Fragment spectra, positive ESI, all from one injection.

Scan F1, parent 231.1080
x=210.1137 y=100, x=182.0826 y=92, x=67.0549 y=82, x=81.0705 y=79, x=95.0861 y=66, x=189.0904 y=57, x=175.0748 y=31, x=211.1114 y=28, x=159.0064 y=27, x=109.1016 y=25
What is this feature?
Not annotated. Retention 881 s.

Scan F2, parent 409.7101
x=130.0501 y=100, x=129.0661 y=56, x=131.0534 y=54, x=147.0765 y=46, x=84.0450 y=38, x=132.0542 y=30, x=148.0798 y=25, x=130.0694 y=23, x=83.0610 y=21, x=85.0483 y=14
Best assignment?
Fragments with one fitting formula: 147.0765 C5H11N2O3+, 130.0501 C5H8NO3+, 129.0661 C5H9N2O2+, 84.0450 C4H6NO+, 83.0610 C4H7N2+. Often a marker: 84.0450 (glutamate or glutamine fragment); isomers are possible. Retention 882 s.

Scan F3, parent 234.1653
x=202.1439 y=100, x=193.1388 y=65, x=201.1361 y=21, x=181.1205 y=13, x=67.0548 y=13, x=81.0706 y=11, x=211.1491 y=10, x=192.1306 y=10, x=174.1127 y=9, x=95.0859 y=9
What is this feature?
No confident match or formula. Retention 884 s.

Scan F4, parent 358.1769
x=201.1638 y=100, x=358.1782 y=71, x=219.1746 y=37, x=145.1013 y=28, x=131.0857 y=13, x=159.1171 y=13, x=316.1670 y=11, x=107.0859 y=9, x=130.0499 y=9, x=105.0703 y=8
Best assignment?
Ion formula probably C17H29NO5P+. This ion alone may not settle the call. Estimated probability 0.80. Retention 891 s.
Peaks: 105.0703 C8H9+ | 107.0859 C8H11+ | 131.0857 C10H11+ | 145.1013 C11H13+ | 159.1171 C12H15+ | 201.1638 C15H21+ | 219.1746 C15H23O+ | 316.1670 C15H27NO4P+ (loss of C2H2O) | 358.1782 C17H29NO5P+ precursor

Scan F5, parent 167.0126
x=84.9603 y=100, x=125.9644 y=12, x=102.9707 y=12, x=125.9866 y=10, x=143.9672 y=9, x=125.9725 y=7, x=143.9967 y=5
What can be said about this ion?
Likely inorganic or metal-containing ion. Estimated probability 0.80. Retention 895 s.

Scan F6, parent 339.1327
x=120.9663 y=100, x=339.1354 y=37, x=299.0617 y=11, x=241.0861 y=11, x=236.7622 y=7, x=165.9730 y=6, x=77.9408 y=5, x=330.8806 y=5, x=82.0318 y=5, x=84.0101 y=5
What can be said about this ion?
Ion formula probably C15H25NaO5P+. This ion alone may not settle the call. Some main peaks are unassigned, so the spectrum may be mixed. Retention 895 s.

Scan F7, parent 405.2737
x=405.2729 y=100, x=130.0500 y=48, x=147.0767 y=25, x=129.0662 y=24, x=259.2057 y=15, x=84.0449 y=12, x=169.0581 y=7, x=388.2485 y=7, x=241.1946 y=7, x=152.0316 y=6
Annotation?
Formula candidates: C23H37N2O4+ (score 0.85, explains 59%). Under C23H37N2O4+: peaks explained: 388.2485 C23H34NO4+, 259.2057 C18H27O+, 147.0767 C5H11N2O3+, 130.0500 C5H8NO3+, 129.0662 C5H9N2O2+, 84.0449 C4H6NO+. Mass differences fit NH3 to 388.2485. Retention 901 s.

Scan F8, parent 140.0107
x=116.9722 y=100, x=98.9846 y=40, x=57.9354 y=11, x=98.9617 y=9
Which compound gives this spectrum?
Likely inorganic or metal-containing ion. A better scan would help confirm this. Estimated probability 0.78. Retention 902 s.

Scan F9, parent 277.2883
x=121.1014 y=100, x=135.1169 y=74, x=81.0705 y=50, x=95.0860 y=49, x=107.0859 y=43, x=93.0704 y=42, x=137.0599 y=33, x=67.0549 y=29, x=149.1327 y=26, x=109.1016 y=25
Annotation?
Ion formula probably C20H37+. Estimated probability 0.70. Retention 902 s.
Peaks: 67.0549 C5H7+ | 81.0705 C6H9+ | 93.0704 C7H9+ | 95.0860 C7H11+ | 107.0859 C8H11+ | 109.1016 C8H13+ | 121.1014 C9H13+ | 135.1169 C10H15+ | 149.1327 C11H17+

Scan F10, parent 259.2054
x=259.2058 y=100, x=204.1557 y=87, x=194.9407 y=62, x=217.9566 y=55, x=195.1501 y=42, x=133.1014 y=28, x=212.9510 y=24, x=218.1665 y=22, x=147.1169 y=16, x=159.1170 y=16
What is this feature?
Ion formula C18H27O+; adduct and structure open. Retention 906 s.

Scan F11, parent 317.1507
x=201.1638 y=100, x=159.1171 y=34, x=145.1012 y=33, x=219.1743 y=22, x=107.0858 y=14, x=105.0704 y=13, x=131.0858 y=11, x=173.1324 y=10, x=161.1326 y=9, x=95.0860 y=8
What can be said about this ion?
Ion formula probably C15H26O5P+. Estimated probability 0.85. Retention 908 s.
Peaks: 95.0860 C7H11+ | 105.0704 C8H9+ | 107.0858 C8H11+ | 131.0858 C10H11+ | 145.1012 C11H13+ | 159.1171 C12H15+ | 161.1326 C12H17+ | 173.1324 C13H17+ | 219.1743 C15H23O+ (loss of H3PO4)

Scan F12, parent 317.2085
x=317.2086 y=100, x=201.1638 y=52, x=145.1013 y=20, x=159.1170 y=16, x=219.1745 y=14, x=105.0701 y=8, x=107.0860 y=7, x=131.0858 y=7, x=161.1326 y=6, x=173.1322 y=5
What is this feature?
Formula candidates: C18H30NaO3+ (score 0.30, explains 86%). Fragments with one fitting formula: 161.1326 C12H17+, 107.0860 C8H11+, 105.0701 C8H9+. Retention 908 s.

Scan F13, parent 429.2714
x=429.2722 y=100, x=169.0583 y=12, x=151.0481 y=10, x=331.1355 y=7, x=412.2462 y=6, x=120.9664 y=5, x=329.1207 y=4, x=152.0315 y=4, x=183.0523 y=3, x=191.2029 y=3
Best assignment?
Ion formula probably C23H38N2NaO4+. Estimated probability 0.64. Retention 909 s.
Peaks: 151.0481 C5H8N2NaO2+ | 152.0315 C5H7NNaO3+ | 169.0583 C5H10N2NaO3+ | 183.0523 C8H9NO4+• | 412.2462 C23H35NNaO4+ (loss of NH3) | 429.2722 C23H38N2NaO4+ precursor

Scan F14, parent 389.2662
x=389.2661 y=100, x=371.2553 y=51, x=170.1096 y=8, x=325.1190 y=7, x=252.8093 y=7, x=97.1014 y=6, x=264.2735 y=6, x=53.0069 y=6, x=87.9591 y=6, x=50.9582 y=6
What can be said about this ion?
C22H38NaO4+; most likely C22H38O4 as [M+Na]+. No structure assigned. This ion alone may not settle the call. Estimated probability 0.89. Retention 913 s.
Peaks: 97.1014 C7H13+ | 170.1096 C13H14+• | 371.2553 C22H36NaO3+ (loss of H2O) | 389.2661 C22H38NaO4+ precursor

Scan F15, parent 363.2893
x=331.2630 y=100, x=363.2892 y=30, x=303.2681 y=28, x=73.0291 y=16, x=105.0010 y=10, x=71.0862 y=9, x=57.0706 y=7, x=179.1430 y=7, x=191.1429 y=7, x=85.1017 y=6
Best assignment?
C23H39O3+; most likely C23H38O3 as [M+H]+. No structure assigned. Estimated probability 0.85. Retention 917 s.
Peaks: 57.0706 C4H9+ | 71.0862 C5H11+ | 73.0291 C3H5O2+ | 85.1017 C6H13+ | 179.1430 C12H19O+ | 191.1429 C13H19O+ | 303.2681 C21H35O+ (loss of C2H4O2) | 331.2630 C22H35O2+ (loss of CH4O) | 363.2892 C23H39O3+ precursor

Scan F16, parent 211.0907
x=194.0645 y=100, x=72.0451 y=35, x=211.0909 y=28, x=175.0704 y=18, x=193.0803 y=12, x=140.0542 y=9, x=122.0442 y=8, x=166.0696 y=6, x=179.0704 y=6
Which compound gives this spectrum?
Formula candidates: C10H15N2OS+ (score 0.54, explains 52%). Under C10H15N2OS+: assigned ions: 194.0645 C10H12NOS+, 193.0803 C10H13N2S+, 166.0696 C9H12NS+, 140.0542 C7H10NS+, 72.0451 C3H6NO+. Mass differences fit NH3 to 194.0645, H2O to 193.0803. Retention 919 s.

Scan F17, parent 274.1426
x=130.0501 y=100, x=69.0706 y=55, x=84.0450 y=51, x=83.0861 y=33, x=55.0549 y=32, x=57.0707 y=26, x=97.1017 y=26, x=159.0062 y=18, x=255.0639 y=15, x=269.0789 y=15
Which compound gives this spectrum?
Formula candidates: C16H20NO3+ (score 0.36, explains 66%). Fragments with one fitting formula: 130.0501 C5H8NO3+, 97.1017 C7H13+, 84.0450 C4H6NO+, 83.0861 C6H11+, 69.0706 C5H9+, 57.0707 C4H9+, 55.0549 C4H7+. Often a marker: 84.0450 (glutamate or glutamine fragment); isomers are possible. Retention 927 s.

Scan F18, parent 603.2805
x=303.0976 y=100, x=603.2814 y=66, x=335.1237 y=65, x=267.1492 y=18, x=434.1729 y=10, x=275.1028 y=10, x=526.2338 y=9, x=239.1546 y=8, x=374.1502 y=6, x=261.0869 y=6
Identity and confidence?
Formula candidates: C33H39N4O7+ (score 0.15, explains 87%). Retention 928 s.

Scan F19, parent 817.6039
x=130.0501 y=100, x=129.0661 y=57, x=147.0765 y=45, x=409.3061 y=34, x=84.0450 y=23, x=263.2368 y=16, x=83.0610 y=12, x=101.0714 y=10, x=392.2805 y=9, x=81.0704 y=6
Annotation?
C46H81N4O8+; most likely C23H40N2O4 as [2M+H]+. No structure assigned. Likely class: Carboxylic acids and derivatives. This ion alone may not settle the call. Estimated probability 0.79. Retention 928 s.
Peaks: 81.0704 C6H9+ | 83.0610 C4H7N2+ | 84.0450 C4H6NO+ | 101.0714 C4H9N2O+ | 129.0661 C5H9N2O2+ | 130.0501 C5H8NO3+ | 147.0765 C5H11N2O3+ | 263.2368 C18H31O+ | 392.2805 C23H38NO4+ | 409.3061 C23H41N2O4+

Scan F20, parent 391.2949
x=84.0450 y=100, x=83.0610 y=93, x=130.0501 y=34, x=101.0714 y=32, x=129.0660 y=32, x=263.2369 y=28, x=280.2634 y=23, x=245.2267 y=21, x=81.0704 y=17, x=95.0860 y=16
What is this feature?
Ion formula probably C23H39N2O3+. Likely class: Carboxylic acids and derivatives. Estimated probability 0.74. Retention 928 s.
Peaks: 81.0704 C6H9+ | 83.0610 C4H7N2+ | 84.0450 C4H6NO+ | 95.0860 C7H11+ | 101.0714 C4H9N2O+ | 129.0660 C5H9N2O2+ | 130.0501 C5H8NO3+ | 245.2267 C18H29+ | 263.2369 C18H31O+ | 280.2634 C18H34NO+

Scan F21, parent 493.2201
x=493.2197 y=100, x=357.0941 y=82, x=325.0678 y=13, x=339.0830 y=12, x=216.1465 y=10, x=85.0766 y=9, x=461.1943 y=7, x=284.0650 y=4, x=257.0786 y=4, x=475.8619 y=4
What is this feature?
C27H34NaO7+; most likely C27H34O7 as [M+Na]+. No structure assigned. Estimated probability 0.89. Retention 930 s.
Peaks: 257.0786 C13H14NaO4+ | 357.0941 C17H18NaO7+ | 461.1943 C26H30NaO6+ (loss of CH4O) | 493.2197 C27H34NaO7+ precursor

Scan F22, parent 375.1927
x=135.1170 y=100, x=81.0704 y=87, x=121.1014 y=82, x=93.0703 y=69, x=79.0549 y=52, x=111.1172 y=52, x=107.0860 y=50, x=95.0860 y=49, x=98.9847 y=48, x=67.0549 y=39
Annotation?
Ion formula probably C20H32KO4+. Estimated probability 0.63. Retention 930 s.
Peaks: 67.0549 C5H7+ | 79.0549 C6H7+ | 81.0704 C6H9+ | 93.0703 C7H9+ | 95.0860 C7H11+ | 98.9847 C2H4KO2+ | 107.0860 C8H11+ | 111.1172 C8H15+ | 121.1014 C9H13+ | 135.1170 C10H15+

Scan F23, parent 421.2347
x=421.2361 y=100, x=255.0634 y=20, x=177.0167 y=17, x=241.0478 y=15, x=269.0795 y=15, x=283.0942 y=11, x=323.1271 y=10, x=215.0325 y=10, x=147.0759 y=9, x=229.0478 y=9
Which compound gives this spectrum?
Formula candidates: C20H38O7P+ (score 0.20, explains 73%); C25H34NaO4+ (score 0.10, explains 77%). Retention 932 s.

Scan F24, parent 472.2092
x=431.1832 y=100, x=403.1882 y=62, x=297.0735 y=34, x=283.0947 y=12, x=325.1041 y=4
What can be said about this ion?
Formula candidates: C22H35NO8P+ (score 0.64, explains 89%). If right, neutral C22H34NO8P, [M+H]+. Under C22H35NO8P+: fragment formulas: 431.1832 C20H32O8P+, 403.1882 C19H32O7P+, 297.0735 C10H18O8P+, 283.0947 C10H20O7P+. Retention 940 s.

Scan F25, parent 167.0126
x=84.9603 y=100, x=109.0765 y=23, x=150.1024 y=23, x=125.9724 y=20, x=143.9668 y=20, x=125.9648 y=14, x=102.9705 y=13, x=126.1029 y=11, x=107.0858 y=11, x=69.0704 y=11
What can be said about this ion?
Likely inorganic or metal-containing ion. A better scan would help confirm this. Estimated probability 0.78. Retention 941 s.

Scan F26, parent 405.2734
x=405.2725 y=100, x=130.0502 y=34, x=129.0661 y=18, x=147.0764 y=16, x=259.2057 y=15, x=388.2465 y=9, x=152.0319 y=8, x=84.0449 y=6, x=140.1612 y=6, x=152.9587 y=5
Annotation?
Formula candidates: C23H37N2O4+ (score 0.68, explains 58%). Under C23H37N2O4+: assigned ions: 259.2057 C18H27O+, 147.0764 C5H11N2O3+, 130.0502 C5H8NO3+, 129.0661 C5H9N2O2+, 84.0449 C4H6NO+. Retention 955 s.

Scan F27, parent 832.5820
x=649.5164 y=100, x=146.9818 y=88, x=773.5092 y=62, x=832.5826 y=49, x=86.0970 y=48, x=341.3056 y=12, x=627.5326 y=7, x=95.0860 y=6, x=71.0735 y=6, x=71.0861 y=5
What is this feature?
C46H84NNaO8P+; most likely C46H84NO8P as [M+Na]+. No structure assigned. Estimated probability 0.82. Retention 970 s.
Peaks: 71.0861 C5H11+ | 86.0970 C5H12N+ | 95.0860 C7H11+ | 146.9818 C2H5NaO4P+ | 341.3056 C21H41O3+ | 627.5326 C39H72NaO4+ | 773.5092 C43H75NaO8P+ (loss of C3H9N) | 832.5826 C46H84NNaO8P+ precursor

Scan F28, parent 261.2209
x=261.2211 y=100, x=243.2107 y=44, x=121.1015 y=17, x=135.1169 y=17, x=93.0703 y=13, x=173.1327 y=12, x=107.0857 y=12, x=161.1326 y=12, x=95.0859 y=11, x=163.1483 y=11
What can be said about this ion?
Tentatively the lipid FA 18:3 (C18H30O2, [M+H-H2O]+). Estimated probability 0.54. Retention 971 s.
Peaks: 93.0703 C7H9+ | 95.0859 C7H11+ | 107.0857 C8H11+ | 121.1015 C9H13+ | 135.1169 C10H15+ | 161.1326 C12H17+ | 163.1483 C12H19+ (loss of C6H10O) | 173.1327 C13H17+ (loss of C5H12O) | 243.2107 C18H27+ (loss of H2O) | 261.2211 C18H29O+ precursor

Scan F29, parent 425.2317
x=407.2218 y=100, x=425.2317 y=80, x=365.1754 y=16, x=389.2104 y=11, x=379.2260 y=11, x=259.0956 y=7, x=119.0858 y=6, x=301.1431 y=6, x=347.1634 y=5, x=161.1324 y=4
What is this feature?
Ion formula probably C26H33O5+. Estimated probability 0.85. Retention 993 s.
Peaks: 119.0858 C9H11+ | 161.1324 C12H17+ | 301.1431 C18H21O4+ | 365.1754 C23H25O4+ (loss of C3H8O) | 407.2218 C26H31O4+ (loss of H2O) | 425.2317 C26H33O5+ precursor

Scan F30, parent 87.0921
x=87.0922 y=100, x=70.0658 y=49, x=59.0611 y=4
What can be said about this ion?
[M+H]+ of C4H10N2; best candidate, uncertain: Piperazine, C1CNCCN1. Estimated probability 0.70. Retention 995 s.
Peaks: 59.0611 C2H7N2+ (loss of C2H4) | 70.0658 C4H8N+ (loss of NH3) | 87.0922 C4H11N2+ precursor
Ranked candidates for C4H10N2 [M+H]+: 70% Piperazine, C1CNCCN1 | 4% pyrrolidin-3-amine, NC1CCNC1 | 26% none of these

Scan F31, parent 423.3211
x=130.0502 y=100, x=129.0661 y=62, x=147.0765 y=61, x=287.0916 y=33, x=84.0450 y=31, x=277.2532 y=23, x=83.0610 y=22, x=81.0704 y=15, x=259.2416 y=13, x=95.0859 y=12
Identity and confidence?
C24H43N2O4+; most likely C24H42N2O4 as [M+H]+. No structure assigned. Likely class: Carboxylic acids and derivatives. Estimated probability 0.89. Retention 1004 s.
Peaks: 81.0704 C6H9+ | 83.0610 C4H7N2+ | 84.0450 C4H6NO+ | 95.0859 C7H11+ | 129.0661 C5H9N2O2+ | 130.0502 C5H8NO3+ | 147.0765 C5H11N2O3+ | 277.2532 C19H33O+

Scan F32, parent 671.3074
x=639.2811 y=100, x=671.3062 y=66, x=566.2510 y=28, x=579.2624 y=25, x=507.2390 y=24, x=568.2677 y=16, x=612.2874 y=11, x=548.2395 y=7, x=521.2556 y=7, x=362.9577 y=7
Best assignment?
Ion formula probably C37H43N4O8+. Likely class: Tetrapyrroles and derivatives. Estimated probability 0.74. Retention 1007 s.
Peaks: 548.2395 C30H34N3O7+ | 566.2510 C30H36N3O8+ | 568.2677 C30H38N3O8+ | 579.2624 C34H35N4O5+ (loss of C3H8O3) | 639.2811 C36H39N4O7+ (loss of CH4O) | 671.3062 C37H43N4O8+ precursor
Ranked candidates for C37H42N4O8 [M+H]+: 30% CCc1c(C(=O)OC)c2[nH]c1cc1nc(cc3[nH]c(cc4nc(c2CC(=O)OC)C(CCC(=O)OC)C4C)c(C)c3C=O)C(=O)C1(C)CC | 70% none of these

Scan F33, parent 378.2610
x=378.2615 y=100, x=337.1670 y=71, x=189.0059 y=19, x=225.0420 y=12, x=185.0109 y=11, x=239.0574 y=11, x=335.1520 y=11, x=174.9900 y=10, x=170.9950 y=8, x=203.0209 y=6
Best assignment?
Ion formula C20H37NNaO4+; adduct and structure open. This ion alone may not settle the call. Retention 1013 s.

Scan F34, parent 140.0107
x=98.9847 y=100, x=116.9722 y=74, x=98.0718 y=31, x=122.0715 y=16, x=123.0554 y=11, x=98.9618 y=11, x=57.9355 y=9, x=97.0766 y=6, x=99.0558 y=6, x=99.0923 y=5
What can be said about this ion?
Unassigned. Retention 1017 s.

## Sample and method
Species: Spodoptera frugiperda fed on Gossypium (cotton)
Instrument: Q Exactive
Preparation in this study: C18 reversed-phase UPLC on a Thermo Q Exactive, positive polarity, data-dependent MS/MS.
Material: larval midgut content
Method: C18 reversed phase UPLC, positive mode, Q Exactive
Dataset: Massive Cotton pos gutcontent faeces
